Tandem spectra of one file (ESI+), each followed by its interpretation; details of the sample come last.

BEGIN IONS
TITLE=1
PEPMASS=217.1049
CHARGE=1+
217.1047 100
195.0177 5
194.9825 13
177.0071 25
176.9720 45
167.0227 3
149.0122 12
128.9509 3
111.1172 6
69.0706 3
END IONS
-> No formula scored well. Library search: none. Observed at 4111 s.

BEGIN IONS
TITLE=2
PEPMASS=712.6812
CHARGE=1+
695.6749 9
694.6703 75
676.6595 18
384.3831 11
328.3211 40 C20H42NO2+
310.3104 100 C20H40NO+
293.2841 13 C20H37O+
292.2999 37 C20H38N+
280.2999 10 C19H38N+
60.0452 40 C2H6NO+
END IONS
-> Likely formula C44H89NO5 ([M+H]+, ion C44H90NO5+). Observed at 3776 s.

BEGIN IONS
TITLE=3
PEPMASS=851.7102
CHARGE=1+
851.7106 100 precursor
623.5009 8 C39H68NaO4+
601.5186 2 C37H70NaO4+
597.4853 10 C37H66NaO4+
595.4697 9 C37H64NaO4+
575.5016 7 C35H68NaO4+
571.4710 16 C35H64NaO4+
569.4540 5 C35H62NaO4+
549.4882 9
311.2944 10 C20H39O2+
END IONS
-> Likely formula C53H96O6 ([M+Na]+, ion C53H96NaO6+). Class: Glycerolipids. Observed at 4067 s.

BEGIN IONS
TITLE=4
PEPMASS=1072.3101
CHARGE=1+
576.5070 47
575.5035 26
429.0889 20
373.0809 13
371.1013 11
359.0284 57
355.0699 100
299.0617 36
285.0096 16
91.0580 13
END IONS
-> Reads as siloxane background ion. Observed at 4075 s.

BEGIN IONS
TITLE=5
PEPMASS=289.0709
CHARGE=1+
289.0706 95 precursor
271.0600 100
261.0757 33 C14H13O5+
243.0652 32 C14H11O4+
233.0809 17 C13H13O4+
215.0702 15 C13H11O3+
167.0340 17 C8H7O4+
164.0468 81 C9H8O3+•
135.0441 20 C8H7O2+
69.0342 51 C4H5O+
END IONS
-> Likely formula C15H12O6 ([M+H]+, ion C15H13O6+). Observed at 4085 s.

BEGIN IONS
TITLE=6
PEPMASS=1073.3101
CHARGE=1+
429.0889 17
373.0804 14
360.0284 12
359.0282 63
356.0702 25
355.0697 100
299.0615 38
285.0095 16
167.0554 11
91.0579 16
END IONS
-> Reads as siloxane background ion. Observed at 4091 s.

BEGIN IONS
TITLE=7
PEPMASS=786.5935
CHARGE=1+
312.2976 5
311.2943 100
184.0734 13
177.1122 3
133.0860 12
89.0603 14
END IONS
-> Composition C40H84NO13+; not identified further. Observed at 3754 s.

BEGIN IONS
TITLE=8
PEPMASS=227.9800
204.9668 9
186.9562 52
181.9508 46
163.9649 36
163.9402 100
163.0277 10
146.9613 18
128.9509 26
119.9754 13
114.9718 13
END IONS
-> Reads as inorganic or metal-containing ion. Observed at 4130 s.

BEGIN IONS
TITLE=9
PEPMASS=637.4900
339.2797 10
338.2767 15
337.2734 6
312.2978 2
311.2944 100 C20H39O2+
133.0860 5
89.0602 8
END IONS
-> [M+H]+ of C34H68O10; a weak lead is CCCCCCCCCCCCCCCCCC(=O)OCCOCCOCCOCCOCCOCCOCCOCCO or something close to it. Class: Fatty Acyls. Observed at 3763 s.
Candidates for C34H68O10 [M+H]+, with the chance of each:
0.60 CCCCCCCCCCCCCCCCCC(=O)OCCOCCOCCOCCOCCOCCOCCOCCO
0.40 none of these

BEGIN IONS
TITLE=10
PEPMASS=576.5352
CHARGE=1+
558.5246 5 C37H68NO2+
396.3474 6 C24H46NO3+
300.2897 20 C18H38NO2+
294.2790 8
276.2685 100 C19H34N+
259.2419 16
147.1170 5 C11H15+
97.1016 4
96.0812 5 C6H10N+
56.0504 4 C3H6N+
END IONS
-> Likely formula C37H69NO3 ([M+H]+, ion C37H70NO3+). Observed at 3823 s.

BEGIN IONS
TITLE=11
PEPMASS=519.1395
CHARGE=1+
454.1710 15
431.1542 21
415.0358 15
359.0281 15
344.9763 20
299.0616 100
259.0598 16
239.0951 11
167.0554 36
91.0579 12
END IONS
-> No formula scored well. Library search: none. Observed at 4104 s.

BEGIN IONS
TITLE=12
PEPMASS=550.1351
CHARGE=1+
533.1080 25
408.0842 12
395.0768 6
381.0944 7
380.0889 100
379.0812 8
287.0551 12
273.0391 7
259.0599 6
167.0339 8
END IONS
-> Best ion formula, uncertain: C28H24NO11+. Observed at 4111 s.

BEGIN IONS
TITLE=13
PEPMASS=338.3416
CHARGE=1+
338.3414 100 precursor
321.3151 32 C22H41O+
303.3041 38
149.1326 10 C11H17+
135.1169 17 C10H15+
125.1326 10 C9H17+
111.1171 10 C8H15+
97.1017 32 C7H13+
83.0861 19 C6H11+
69.0706 17 C5H9+
END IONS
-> Composition C22H44NO+; not identified further. Observed at 3932 s.

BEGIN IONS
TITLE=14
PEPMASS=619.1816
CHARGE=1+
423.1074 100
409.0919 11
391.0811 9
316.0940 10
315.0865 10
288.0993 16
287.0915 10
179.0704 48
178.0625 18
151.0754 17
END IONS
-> Formula candidates: C33H31O12+ (score 0.84, explains 92%). Top candidate: [M+H]+ of C33H30O12. Assuming C33H31O12+: fragment formulas: 423.1074 C23H19O8+, 409.0919 C22H17O8+, 391.0811 C22H15O7+, 315.0865 C17H15O6+, 287.0915 C16H15O5+, 179.0704 C10H11O3+, 151.0754 C9H11O2+. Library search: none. Observed at 4109 s.

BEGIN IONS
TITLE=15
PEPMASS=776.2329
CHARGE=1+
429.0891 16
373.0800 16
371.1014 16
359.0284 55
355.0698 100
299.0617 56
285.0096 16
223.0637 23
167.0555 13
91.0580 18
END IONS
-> Reads as siloxane background ion. Observed at 4122 s.

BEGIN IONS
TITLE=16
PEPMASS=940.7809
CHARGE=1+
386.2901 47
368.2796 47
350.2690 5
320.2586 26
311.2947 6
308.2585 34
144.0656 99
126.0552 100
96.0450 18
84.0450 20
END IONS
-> Small ions: 144.0656 C6H10NO3+, 126.0552 C6H8NO2+, 96.0450 C5H6NO+, 84.0450 C4H6NO+. Commonly read as 84.0450 (glutamate or glutamine fragment), though other structures fit. No formula scored well. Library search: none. Observed at 4063 s.

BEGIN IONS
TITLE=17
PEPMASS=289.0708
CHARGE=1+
289.0707 84 precursor
271.0601 100 C15H11O5+
265.9032 32
261.0757 33 C14H13O5+
248.9006 41
247.0853 32
243.0654 33 C14H11O4+
237.9084 81
164.0468 72 C9H8O3+•
69.0343 53 C4H5O+
END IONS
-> Best ion formula, uncertain: C15H13O6+. This spectrum alone may not be enough to confirm it. Observed at 4110 s.

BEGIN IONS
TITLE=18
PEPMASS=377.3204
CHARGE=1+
377.3200 100 precursor
293.2268 21 C22H29+
253.1948 24
252.1871 21
251.1793 44 C19H23+
183.1171 14 C14H15+
125.1326 24 C9H17+
83.0861 38 C6H11+
69.0707 89 C5H9+
57.0708 14 C4H9+
END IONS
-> Likely formula C28H44O2 ([M+H-2H2O]+, ion C28H41+). Observed at 3903 s.
Candidates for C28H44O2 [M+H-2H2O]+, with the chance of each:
0.10 5,6-Epoxyergosterol, CC(C)C(C)C=CC(C)C1CCC2C3=CC4OC45CC(O)CCC5(C)C3CCC21C
0.04 CC(C)C(C)C=CC(C)C1CCC2C3=CCC4(O)CC(O)CCC4(C)C3=CCC21C (in silico)
0.04 CC(C)C(C)C=CC(C)C1CCC2C3=CC(O)C4=CC(O)CCC4(C)C3CCC21C (in silico)
0.82 none of these

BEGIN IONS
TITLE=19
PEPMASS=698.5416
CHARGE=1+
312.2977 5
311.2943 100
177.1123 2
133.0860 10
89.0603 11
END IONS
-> Composition C36H76NO11+; not identified further. Observed at 3720 s.

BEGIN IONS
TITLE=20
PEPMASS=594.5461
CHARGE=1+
558.5248 6 C37H68NO2+
396.3468 5
311.2943 8
300.2899 19 C18H38NO2+
294.2791 10 C19H36NO+
276.2685 100 C19H34N+
259.2419 19 C19H31+
247.2419 5 C18H31+
133.1014 5 C10H13+
56.0503 5 C3H6N+
END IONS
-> Probably Cer 37:2;O3, C37H71NO4, as [M+H]+. Observed at 3886 s.

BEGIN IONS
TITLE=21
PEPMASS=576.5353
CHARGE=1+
558.5236 4
396.3470 5
300.2896 18 C18H38NO2+
294.2791 9 C19H36NO+
276.2686 100 C19H34N+
259.2421 16 C19H31+
96.0813 5 C6H10N+
79.0550 5 C6H7+
60.0452 6 C2H6NO+
56.0503 4 C3H6N+
END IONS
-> Likely formula C37H69NO3 ([M+H]+, ion C37H70NO3+). Observed at 3871 s.

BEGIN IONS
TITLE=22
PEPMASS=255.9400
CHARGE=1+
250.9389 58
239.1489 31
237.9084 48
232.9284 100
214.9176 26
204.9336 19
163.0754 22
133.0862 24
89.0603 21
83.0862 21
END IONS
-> No formula scored well. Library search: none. Observed at 4139 s.

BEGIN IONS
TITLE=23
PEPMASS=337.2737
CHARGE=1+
337.2738 100 precursor
263.2368 14 C18H31O+
123.1171 11 C9H15+
109.1016 19 C8H13+
97.1018 9 C7H13+
95.0861 24 C7H11+
83.0863 12 C6H11+
81.0706 26 C6H9+
69.0707 14 C5H9+
67.0551 14 C5H7+
END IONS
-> A weak lead: MG 18:2, C21H38O4, [M+H-H2O]+. Observed at 3770 s.

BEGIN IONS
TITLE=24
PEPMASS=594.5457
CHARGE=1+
558.5250 5 C37H68NO2+
396.3472 7 C24H46NO3+
311.2943 13
300.2896 21 C18H38NO2+
294.2793 9 C19H36NO+
276.2685 100 C19H34N+
259.2419 18
247.2419 5 C18H31+
96.0812 5 C6H10N+
56.0504 4 C3H6N+
END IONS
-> Probably Cer 37:2;O3, C37H71NO4, as [M+H]+. Observed at 3818 s.

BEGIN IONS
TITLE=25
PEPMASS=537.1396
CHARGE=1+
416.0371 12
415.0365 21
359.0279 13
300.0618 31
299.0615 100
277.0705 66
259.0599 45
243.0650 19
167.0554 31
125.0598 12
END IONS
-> Likely formula C28H24O11 ([M+H]+, ion C28H25O11+). Observed at 4153 s.

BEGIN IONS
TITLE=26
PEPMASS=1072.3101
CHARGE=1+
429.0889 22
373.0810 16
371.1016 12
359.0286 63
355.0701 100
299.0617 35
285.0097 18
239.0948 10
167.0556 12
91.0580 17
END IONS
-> Reads as siloxane background ion. Observed at 4108 s.

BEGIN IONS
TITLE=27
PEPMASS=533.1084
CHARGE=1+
533.1068 25 precursor
515.0974 12 C28H19O10+
409.0560 12 C21H13O9+
408.0840 17 C22H16O8+•
381.0931 9
380.0889 100 C21H16O7+•
379.0814 13 C21H15O7+
287.0548 24
259.0602 13 C14H11O5+
242.0576 9
END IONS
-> Best ion formula, uncertain: C28H21O11+. This spectrum alone may not be enough to confirm it. Observed at 4129 s.

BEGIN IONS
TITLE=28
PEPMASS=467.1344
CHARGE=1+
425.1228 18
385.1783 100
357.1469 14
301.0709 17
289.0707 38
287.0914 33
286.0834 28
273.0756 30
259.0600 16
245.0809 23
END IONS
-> Composition C25H23O9+; not identified further. Observed at 4084 s.

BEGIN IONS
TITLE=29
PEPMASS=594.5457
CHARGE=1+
558.5244 5 C37H68NO2+
396.3477 8 C24H46NO3+
311.2947 6 C20H39O2+
300.2898 23 C18H38NO2+
294.2792 12 C19H36NO+
277.2716 6
276.2686 100 C19H34N+
259.2421 19 C19H31+
247.2420 5 C18H31+
56.0503 5 C3H6N+
END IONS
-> Probably Cer 37:2;O3, C37H71NO4, as [M+H]+. Observed at 3865 s.

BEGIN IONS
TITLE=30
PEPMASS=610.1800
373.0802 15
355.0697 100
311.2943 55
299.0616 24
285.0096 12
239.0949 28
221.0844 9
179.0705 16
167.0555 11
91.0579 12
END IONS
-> Reads as siloxane background ion. Observed at 4090 s.

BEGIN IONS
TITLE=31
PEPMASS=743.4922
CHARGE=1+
602.5228 19
601.5195 26
440.3478 16 C22H44N6O3+•
316.2595 11
311.2944 20
299.2330 56 C16H31N2O3+
298.2490 21 C16H32N3O2+
243.1340 15 C11H19N2O4+
114.1281 100 C7H16N+
86.0971 11 C5H12N+
END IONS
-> Best ion formula, uncertain: C36H67N6O10+. Observed at 4095 s.

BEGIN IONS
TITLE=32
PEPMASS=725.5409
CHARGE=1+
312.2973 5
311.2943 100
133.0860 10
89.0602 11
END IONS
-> Best ion formula, uncertain: C38H77O12+. Observed at 3754 s.

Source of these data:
Sample origin: Aspergillus nidulans
Instrument: Q Exactive
Study design: Aspergillus nidulans wild type is compared with a strain in which the histone deacetylase RpdA is knocked down, to see how HDAC loss changes the secondary metabolome. Three biological replicates of each strain were extracted with organic solvent.
Preparation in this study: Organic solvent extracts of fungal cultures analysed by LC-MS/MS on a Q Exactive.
Run details: genotype: rpdA knockdown; strain: FGSC A4; extract: organic solvent extract
Data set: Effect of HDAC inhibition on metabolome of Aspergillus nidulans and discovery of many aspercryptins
